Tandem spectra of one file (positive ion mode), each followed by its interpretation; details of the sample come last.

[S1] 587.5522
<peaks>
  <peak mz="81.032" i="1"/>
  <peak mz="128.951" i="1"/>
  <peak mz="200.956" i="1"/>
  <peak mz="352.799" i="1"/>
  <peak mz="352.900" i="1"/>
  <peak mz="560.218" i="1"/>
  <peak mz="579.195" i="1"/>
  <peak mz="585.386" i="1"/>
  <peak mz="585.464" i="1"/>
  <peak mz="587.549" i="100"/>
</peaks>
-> Ion formula probably C36H72N2NaO2+. Another ion of the same compound would help confirm this. RT 543 s.

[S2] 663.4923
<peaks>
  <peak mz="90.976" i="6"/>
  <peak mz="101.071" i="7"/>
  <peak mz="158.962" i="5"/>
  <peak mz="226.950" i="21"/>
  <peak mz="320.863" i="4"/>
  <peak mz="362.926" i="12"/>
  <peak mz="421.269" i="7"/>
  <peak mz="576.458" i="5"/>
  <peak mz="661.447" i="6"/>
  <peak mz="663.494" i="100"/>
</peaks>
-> Ion formula probably C36H68N2NaO7+. A better scan would help confirm this. RT 551 s.

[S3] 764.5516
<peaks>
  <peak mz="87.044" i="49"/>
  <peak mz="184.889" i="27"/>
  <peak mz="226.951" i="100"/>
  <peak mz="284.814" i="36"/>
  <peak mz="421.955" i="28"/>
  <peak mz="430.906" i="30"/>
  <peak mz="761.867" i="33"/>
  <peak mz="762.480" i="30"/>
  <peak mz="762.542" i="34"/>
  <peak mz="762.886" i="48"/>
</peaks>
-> Ion formula probably C42H80NNaO7P+. Another ion of the same compound would help confirm this. RT 542 s.

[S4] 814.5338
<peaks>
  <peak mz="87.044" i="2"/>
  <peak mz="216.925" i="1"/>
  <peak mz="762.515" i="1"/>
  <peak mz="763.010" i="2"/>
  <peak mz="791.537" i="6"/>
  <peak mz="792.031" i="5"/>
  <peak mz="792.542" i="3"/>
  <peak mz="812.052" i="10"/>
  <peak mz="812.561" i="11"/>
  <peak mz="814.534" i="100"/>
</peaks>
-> Low-mass fragments fit 87.044 C4H7O2+. RT 541 s.

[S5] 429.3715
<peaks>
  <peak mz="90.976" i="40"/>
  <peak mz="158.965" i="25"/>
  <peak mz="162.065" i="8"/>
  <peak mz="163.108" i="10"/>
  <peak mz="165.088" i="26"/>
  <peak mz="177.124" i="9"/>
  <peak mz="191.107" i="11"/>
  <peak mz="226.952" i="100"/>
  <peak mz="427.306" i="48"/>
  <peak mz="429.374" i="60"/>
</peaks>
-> Composition C29H49O2+; not identified further. A better scan would help confirm this. Much of the strong signal is not assigned to this ion. RT 553 s.

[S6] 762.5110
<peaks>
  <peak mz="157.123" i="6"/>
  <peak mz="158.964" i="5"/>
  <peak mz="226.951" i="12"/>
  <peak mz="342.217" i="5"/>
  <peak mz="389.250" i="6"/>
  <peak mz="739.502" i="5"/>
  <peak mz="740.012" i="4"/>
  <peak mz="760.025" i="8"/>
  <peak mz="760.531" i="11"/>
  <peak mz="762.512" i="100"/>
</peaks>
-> Low-mass fragments fit 157.123 C9H17O2+. RT 557 s.

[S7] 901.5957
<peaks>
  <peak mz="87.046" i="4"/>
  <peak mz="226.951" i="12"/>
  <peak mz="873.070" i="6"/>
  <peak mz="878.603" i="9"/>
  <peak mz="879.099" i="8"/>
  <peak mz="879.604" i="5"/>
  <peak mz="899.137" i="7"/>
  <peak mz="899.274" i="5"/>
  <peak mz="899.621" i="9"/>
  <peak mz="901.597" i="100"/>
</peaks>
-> No confident match or formula. RT 567 s.

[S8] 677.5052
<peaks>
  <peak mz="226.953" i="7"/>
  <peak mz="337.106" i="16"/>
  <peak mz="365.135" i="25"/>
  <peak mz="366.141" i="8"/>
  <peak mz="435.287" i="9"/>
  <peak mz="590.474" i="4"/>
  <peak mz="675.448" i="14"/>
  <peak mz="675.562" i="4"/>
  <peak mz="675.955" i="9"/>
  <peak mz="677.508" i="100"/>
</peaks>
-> Ion formula probably C37H70N2NaO7+. A better scan would help confirm this. RT 562 s.

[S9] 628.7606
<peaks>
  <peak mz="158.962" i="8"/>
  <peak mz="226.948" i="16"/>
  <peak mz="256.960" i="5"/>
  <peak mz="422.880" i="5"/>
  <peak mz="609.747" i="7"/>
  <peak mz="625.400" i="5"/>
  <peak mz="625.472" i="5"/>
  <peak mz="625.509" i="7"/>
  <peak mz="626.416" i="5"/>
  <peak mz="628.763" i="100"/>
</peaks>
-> Reads as inorganic or metal-containing ion. A better scan would help confirm this. RT 566 s.

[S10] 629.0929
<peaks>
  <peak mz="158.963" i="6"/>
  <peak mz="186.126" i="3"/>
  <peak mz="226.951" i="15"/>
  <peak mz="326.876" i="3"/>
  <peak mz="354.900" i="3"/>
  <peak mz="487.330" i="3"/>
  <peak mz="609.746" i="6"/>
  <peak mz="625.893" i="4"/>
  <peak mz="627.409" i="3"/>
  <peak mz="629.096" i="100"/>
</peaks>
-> Reads as inorganic or metal-containing ion. RT 567 s.

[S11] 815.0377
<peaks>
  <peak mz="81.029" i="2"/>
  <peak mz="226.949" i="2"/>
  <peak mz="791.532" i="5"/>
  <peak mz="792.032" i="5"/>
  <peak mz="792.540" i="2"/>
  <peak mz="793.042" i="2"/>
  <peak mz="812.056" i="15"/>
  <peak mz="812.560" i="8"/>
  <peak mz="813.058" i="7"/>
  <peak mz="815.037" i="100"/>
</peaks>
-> No confident match or formula. RT 540 s.

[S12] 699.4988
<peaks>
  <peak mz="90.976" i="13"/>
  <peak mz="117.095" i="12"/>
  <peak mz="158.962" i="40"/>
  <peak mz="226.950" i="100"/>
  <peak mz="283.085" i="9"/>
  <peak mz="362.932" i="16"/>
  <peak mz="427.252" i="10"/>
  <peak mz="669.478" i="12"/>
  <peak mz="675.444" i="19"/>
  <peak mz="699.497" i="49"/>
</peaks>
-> Ion formula probably C44H68NaO5+. Another ion of the same compound would help confirm this. RT 562 s.

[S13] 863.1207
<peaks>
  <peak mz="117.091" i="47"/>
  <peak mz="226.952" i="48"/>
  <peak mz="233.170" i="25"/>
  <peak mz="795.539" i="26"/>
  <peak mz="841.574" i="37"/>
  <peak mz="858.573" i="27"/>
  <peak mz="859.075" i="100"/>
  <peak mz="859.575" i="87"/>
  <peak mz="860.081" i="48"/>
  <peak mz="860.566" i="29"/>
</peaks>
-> Low-mass fragments fit 117.091 C6H13O2+. RT 548 s.

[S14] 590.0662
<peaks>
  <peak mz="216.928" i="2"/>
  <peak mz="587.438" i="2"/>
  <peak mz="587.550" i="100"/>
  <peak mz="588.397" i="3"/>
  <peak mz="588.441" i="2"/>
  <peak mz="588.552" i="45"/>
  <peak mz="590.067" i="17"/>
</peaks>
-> Reads as inorganic or metal-containing ion. A better scan would help confirm this. RT 543 s.

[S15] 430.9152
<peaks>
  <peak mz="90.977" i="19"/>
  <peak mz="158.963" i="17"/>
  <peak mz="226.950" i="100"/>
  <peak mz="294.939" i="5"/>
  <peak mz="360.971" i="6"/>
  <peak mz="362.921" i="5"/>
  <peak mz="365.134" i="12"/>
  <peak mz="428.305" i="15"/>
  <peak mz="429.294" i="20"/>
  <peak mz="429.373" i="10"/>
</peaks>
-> Reads as inorganic or metal-containing ion. RT 565 s.

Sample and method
Species: Homo sapiens
Mass spectrometer: maXis
Study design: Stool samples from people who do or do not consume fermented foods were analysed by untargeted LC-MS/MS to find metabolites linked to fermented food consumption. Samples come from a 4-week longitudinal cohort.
Material: feces
Dataset: Danone fermentation study
